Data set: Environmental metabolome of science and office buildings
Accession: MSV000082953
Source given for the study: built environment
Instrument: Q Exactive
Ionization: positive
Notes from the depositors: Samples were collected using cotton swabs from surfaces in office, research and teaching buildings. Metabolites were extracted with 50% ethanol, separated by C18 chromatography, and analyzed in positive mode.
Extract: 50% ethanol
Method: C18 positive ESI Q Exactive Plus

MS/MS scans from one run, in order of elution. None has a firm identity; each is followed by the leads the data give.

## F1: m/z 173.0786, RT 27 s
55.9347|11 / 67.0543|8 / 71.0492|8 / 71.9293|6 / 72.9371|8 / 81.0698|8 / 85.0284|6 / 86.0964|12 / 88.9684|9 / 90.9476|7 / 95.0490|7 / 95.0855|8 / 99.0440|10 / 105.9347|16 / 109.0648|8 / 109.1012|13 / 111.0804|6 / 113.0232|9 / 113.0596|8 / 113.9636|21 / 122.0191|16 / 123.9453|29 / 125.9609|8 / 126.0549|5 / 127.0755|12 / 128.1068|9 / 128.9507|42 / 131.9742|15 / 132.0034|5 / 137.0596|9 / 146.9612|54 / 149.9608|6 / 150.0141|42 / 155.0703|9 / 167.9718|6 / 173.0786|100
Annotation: Small ions: 126.0549 C6H8NO2+, 113.0232 C5H5O3+, 99.0440 C5H7O2+.

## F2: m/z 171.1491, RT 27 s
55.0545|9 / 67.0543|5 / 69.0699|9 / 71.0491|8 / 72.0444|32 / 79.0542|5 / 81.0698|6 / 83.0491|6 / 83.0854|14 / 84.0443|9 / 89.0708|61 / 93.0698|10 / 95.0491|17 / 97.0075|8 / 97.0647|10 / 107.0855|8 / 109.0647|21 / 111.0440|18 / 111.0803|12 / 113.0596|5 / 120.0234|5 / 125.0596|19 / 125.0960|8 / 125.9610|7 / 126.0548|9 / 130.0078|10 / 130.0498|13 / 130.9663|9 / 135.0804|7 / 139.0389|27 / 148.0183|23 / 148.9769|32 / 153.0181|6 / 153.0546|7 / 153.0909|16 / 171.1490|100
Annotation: Likely formula C9H18N2O ([M+H]+, ion C9H19N2O+).

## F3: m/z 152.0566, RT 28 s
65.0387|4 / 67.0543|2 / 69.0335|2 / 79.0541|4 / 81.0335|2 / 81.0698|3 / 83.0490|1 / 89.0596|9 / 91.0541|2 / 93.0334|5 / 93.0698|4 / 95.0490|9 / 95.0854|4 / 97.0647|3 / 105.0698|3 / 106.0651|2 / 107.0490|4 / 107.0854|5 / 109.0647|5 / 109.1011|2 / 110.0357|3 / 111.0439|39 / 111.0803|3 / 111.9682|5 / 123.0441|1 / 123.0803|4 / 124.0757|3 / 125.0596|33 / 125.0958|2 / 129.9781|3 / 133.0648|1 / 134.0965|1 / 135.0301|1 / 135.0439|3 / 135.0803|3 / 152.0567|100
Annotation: Tentative composition C5H6N5O+.

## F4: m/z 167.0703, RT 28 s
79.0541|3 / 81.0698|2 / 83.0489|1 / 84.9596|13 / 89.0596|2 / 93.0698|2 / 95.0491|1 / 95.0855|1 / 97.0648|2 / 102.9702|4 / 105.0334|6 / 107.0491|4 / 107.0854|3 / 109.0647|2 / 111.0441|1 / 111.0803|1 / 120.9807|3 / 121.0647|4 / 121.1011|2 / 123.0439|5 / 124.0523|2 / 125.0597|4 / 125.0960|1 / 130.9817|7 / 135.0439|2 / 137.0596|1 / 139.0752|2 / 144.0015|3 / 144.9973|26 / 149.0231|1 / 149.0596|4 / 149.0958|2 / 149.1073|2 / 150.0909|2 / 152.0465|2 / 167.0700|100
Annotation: Likely formula C9H10O3 ([M+H]+, ion C9H11O3+).

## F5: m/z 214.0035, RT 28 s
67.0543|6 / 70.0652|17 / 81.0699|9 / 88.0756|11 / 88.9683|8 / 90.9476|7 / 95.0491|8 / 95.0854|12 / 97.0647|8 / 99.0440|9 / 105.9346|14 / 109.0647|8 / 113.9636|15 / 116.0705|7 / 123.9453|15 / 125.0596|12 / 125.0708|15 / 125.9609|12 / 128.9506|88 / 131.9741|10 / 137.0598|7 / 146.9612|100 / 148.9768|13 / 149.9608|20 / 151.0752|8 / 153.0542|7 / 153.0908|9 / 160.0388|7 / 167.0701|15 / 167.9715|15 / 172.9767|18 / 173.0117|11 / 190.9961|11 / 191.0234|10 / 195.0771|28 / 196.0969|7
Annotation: Likely inorganic or metal-containing ion.

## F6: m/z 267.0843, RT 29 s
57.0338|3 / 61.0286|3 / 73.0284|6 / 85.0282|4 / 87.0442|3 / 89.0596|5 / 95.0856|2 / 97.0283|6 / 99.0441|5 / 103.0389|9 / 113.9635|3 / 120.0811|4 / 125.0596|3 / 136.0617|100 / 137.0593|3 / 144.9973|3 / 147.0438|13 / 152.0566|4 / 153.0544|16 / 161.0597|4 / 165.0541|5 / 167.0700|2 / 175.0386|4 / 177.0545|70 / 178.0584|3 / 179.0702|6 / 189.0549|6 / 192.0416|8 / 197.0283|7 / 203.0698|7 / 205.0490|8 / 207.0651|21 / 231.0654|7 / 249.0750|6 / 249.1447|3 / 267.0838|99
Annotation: Tentative composition C11H16NaO6+. This ion alone may not settle the call.
Peak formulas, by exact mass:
73.0284 C3H5O2+
85.0282 C4H5O2+
89.0596 C4H9O2+
97.0283 C5H5O2+
99.0441 C5H7O2+
103.0389 C4H7O3+
147.0438 C9H7O2+
153.0544 C8H9O3+
165.0541 C9H9O3+
175.0386 C10H7O3+
177.0545 C10H9O3+
179.0702 C10H11O3+
189.0549 C11H9O3+
207.0651 C11H11O4+
267.0838 precursor

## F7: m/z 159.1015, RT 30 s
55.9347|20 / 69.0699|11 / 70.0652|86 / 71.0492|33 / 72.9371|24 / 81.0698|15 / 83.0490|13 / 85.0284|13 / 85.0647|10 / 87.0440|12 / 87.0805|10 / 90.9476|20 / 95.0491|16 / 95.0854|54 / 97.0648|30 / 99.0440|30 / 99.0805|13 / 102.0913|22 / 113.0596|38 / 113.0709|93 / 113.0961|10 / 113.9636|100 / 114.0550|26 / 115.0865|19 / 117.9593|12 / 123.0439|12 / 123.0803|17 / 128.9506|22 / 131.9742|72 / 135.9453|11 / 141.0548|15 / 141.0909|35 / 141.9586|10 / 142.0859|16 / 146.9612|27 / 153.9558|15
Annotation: Neutral losses: H2O to 141.0909, 2 H2O to 123.0803, C2H6O to 113.0596, CH2O2 + H2O to 95.0854. Small ions: 141.0909 C8H13O2+, 115.0865 C5H11N2O+, 114.0550 C5H8NO2+, 113.0961 C7H13O+, 113.0709 C5H9N2O+, 113.0596 C6H9O2+, 102.0913 C5H12NO+, 99.0805 C6H11O+, 99.0440 C5H7O2+, 97.0648 C6H9O+, 95.0854 C7H11+, 87.0805 C5H11O+, 87.0440 C4H7O2+, 85.0647 C5H9O+, 85.0284 C4H5O2+, 83.0490 C5H7O+, 81.0698 C6H9+, 71.0492 C4H7O+, 69.0699 C5H9+.

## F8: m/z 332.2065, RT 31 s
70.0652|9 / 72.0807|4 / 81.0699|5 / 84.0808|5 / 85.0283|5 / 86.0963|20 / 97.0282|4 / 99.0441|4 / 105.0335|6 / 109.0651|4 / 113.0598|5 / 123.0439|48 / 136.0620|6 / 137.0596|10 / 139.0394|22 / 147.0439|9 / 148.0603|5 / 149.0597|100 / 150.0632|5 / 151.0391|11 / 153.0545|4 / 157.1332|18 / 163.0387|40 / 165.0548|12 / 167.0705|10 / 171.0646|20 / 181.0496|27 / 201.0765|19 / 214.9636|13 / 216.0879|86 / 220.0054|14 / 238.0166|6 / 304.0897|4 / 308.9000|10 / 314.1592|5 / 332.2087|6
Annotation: Tentative composition C16H30NO6+. This scan alone may not settle the call.
Peak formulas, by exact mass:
81.0699 C6H9+
85.0283 C4H5O2+
99.0441 C5H7O2+
105.0335 C7H5O+
113.0598 C6H9O2+
123.0439 C7H7O2+
137.0596 C8H9O2+
139.0394 C7H7O3+
147.0439 C9H7O2+
149.0597 C9H9O2+
151.0391 C8H7O3+
163.0387 C9H7O3+
165.0548 C9H9O3+
167.0705 C9H11O3+
171.0646 C8H11O4+
181.0496 C9H9O4+
201.0765 C9H13O5+
332.2087 precursor
